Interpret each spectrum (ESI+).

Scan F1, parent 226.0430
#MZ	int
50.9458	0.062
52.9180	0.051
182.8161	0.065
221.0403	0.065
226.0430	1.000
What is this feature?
Likely inorganic or metal-containing ion. It comes off at 0.4 min.

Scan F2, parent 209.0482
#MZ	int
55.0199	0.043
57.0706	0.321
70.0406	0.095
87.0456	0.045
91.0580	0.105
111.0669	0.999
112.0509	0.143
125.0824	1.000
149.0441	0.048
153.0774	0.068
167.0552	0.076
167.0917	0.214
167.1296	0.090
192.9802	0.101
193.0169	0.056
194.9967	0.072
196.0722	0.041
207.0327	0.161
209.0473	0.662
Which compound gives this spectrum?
Likely siloxane background ion. A better scan would help confirm this. It comes off at 0.5 min.

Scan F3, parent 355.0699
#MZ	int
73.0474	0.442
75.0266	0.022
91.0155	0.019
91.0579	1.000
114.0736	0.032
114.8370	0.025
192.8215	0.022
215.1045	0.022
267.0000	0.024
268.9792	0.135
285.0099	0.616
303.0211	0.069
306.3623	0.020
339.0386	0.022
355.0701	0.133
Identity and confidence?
Likely siloxane background ion. It comes off at 0.5 min.

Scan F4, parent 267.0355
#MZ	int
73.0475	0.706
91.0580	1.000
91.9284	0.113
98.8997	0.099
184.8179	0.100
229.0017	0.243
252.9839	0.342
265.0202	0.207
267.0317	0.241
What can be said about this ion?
Likely iron adduct ion: FeC8H19O4S+. A better scan would help confirm this. It comes off at 0.5 min.

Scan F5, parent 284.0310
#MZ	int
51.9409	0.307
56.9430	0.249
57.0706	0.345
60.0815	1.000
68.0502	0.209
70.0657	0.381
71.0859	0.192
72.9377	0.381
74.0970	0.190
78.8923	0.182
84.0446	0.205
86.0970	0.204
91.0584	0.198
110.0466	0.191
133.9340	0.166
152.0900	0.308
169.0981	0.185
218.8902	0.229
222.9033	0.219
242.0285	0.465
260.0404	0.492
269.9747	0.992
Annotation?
Low-mass fragments fit 84.0446 C4H6NO+, 74.0970 C4H12N+, 71.0859 C5H11+, 70.0657 C4H8N+. Commonly read as 84.0446 (glutamate or glutamine fragment), 70.0657 (proline immonium), though other structures fit. It comes off at 0.5 min.

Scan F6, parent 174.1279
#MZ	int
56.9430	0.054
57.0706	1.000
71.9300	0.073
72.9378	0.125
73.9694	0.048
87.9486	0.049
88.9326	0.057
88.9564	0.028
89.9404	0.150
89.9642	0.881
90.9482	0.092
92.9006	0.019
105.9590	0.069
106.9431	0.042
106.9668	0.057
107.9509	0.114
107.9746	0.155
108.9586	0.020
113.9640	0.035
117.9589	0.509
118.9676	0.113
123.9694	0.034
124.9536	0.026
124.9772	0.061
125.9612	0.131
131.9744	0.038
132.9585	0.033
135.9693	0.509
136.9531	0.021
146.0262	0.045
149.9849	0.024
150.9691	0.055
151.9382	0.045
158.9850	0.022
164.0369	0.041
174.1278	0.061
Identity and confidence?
Ion formula probably C12H16N+. Some main peaks are unassigned, so the spectrum may be mixed. It comes off at 0.5 min.

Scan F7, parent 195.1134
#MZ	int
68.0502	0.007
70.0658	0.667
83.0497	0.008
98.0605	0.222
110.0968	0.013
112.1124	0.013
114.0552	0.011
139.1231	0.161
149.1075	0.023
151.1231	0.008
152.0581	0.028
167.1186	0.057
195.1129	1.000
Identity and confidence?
[M+H]+ of C10H14N2O2; probably O=C1C2CCCN2C(=O)C2CCCN12 or a near isomer. It comes off at 0.5 min.
Peak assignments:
  195.1129 C10H15N2O2+ (precursor)
  167.1186 C9H15N2O+ loss of CO
  139.1231 C8H15N2+ loss of C2O2
  98.0605 C5H8NO+ loss of C5H7NO
  70.0658 C4H8N+
Chance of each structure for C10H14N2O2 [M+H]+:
  O=C1C2CCCN2C(=O)C2CCCN12, p=0.75
  other, p=0.25

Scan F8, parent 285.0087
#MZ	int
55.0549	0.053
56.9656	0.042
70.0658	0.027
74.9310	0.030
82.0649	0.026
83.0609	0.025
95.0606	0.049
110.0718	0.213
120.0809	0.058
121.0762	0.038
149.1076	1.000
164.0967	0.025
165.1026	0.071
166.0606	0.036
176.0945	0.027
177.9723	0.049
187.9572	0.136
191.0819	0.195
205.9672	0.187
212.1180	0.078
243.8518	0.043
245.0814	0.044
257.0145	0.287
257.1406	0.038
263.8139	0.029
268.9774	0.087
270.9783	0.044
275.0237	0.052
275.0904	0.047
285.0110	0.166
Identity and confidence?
Neutral losses: CO to 257.0145. It comes off at 0.5 min.

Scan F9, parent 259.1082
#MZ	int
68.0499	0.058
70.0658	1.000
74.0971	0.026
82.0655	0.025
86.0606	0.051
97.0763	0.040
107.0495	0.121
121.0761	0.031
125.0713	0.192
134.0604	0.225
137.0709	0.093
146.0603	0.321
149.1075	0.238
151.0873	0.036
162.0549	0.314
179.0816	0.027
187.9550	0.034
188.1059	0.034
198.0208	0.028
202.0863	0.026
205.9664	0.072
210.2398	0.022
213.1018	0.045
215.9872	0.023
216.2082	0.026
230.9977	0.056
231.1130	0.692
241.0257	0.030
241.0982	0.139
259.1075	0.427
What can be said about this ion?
Ion C14H15N2O3+, likely [M+H]+ of C14H14N2O3; structure open. It comes off at 0.6 min.
Peak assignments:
  259.1075 C14H15N2O3+ (precursor)
  241.0982 C14H13N2O2+ loss of H2O
  231.1130 C13H15N2O2+ loss of CO
  213.1018 C13H13N2O+ loss of CH2O2
  162.0549 C9H8NO2+ loss of C5H7NO
  146.0603 C9H8NO+
  137.0709 C7H9N2O+
  134.0604 C8H8NO+
  125.0713 C6H9N2O+
  107.0495 C7H7O+
  97.0763 C5H9N2+
  86.0606 C4H8NO+
  70.0658 C4H8N+
  68.0499 C4H6N+
Chance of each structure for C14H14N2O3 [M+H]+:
  O=C1NC(=Cc2ccc(O)cc2)C(=O)N2CCCC12 (in silico), p=0.13
  O=C1C(=Cc2ccccc2)NC(=O)C2(O)CCCN12, p=0.03
  other, p=0.84

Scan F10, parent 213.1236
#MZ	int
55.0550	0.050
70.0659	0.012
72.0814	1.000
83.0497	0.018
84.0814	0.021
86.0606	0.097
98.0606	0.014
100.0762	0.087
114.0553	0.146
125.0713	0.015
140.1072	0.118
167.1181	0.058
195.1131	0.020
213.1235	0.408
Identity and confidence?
Ion C10H17N2O3+, likely [M+H]+ of C10H16N2O3; structure open. It comes off at 0.6 min.
Peak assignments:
  213.1235 C10H17N2O3+ (precursor)
  167.1181 C9H15N2O+ loss of CH2O2
  140.1072 C8H14NO+ loss of C2H3NO2
  114.0553 C5H8NO2+ loss of C5H9NO
  100.0762 C5H10NO+
  86.0606 C4H8NO+
  72.0814 C4H10N+
  55.0550 C4H7+
Chance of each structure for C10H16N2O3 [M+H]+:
  CC(C)C1NC(=O)C2C(O)CCN2C1=O, p=0.18
  staphyloamide B, CC(C)C1NC(=O)C2(O)CCCN2C1=O, p=0.11
  CC(C)C1NC(=O)C2CC(O)CN2C1=O, p=0.10
  other, p=0.61

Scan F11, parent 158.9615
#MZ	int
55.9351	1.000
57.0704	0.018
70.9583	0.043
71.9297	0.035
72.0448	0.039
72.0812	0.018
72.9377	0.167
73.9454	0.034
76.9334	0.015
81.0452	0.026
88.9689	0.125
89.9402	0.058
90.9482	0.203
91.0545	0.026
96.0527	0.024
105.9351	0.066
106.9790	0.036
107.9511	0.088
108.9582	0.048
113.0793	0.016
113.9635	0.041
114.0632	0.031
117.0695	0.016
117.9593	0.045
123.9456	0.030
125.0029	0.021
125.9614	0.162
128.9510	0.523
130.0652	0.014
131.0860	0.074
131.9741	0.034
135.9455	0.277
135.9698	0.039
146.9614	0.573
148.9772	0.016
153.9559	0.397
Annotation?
Likely inorganic or metal-containing ion. It comes off at 0.6 min.

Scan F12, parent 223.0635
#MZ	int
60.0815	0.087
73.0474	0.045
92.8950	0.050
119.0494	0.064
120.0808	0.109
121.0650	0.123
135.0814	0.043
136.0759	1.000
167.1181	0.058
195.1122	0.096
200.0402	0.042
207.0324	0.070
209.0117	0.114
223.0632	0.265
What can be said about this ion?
Low-mass fragments fit 136.0759 C8H10NO+, 121.0650 C8H9O+, 120.0808 C8H10N+. Commonly read as 136.0759 (tyrosine immonium), though other structures fit. It comes off at 0.7 min.

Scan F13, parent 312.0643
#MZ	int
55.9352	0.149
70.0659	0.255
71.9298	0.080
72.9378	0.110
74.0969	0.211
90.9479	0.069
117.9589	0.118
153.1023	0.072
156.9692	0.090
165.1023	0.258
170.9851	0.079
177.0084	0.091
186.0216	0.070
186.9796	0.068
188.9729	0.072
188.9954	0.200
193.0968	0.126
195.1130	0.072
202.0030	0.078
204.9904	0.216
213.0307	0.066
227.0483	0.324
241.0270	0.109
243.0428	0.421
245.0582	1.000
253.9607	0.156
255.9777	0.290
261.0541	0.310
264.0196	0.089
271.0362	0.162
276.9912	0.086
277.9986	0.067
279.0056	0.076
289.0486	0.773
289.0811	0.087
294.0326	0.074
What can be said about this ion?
Low-mass fragments fit 165.1023 C9H13N2O+, 153.1023 C8H13N2O+, 74.0969 C4H12N+. It comes off at 0.8 min.

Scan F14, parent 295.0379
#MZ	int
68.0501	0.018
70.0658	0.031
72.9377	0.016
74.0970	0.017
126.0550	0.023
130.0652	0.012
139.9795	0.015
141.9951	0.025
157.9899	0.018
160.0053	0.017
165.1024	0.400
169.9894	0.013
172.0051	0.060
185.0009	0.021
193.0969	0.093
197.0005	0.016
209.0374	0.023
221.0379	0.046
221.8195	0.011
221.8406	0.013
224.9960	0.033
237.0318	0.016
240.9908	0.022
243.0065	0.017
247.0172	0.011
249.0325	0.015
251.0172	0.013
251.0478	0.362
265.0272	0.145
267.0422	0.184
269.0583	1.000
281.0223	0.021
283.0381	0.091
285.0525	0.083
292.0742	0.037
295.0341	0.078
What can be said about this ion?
Neutral losses: CO to 267.0422, CH2O to 265.0272, CO2 to 251.0478. It comes off at 0.8 min.

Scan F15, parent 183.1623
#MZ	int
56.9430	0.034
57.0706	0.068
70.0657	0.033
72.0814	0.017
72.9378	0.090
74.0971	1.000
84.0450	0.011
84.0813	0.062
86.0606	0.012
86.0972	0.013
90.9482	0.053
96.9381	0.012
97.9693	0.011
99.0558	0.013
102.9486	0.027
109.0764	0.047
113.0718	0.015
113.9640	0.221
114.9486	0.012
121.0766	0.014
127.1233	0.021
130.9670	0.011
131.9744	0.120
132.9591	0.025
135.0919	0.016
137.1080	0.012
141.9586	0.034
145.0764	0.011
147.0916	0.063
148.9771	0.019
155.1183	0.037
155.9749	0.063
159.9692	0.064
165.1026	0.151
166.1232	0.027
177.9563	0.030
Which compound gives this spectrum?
Low-mass fragments fit 84.0813 C5H10N+. It comes off at 0.8 min.

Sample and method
Species: Bacillus subtilis
This injection: treatment: sulfamethoxazole
Dataset: ChemProp2-Xenobiotic Metabolism
